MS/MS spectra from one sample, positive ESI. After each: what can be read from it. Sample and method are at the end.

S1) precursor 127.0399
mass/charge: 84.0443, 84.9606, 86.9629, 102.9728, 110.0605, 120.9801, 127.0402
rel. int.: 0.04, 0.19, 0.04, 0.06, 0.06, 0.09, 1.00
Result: Best ion formula, uncertain: C6H7O3+. A better scan would help confirm this. Retention 0.6 min.

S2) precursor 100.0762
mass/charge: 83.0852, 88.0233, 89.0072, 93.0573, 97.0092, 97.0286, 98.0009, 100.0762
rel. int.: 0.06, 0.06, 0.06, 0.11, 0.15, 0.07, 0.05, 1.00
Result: Composition C5H10NO+; not identified further. A better scan would help confirm this. Retention 0.5 min.

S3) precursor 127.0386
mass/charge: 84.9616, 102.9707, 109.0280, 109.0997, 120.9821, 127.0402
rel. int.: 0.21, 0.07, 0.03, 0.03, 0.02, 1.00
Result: Reads as inorganic or metal-containing ion. Confidence 0.80. Retention 0.6 min.

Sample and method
MS platform: impact
Sample: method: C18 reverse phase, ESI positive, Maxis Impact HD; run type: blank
Project: Malawi Legume Study
Keywords: Stool, metabolomics
MassIVE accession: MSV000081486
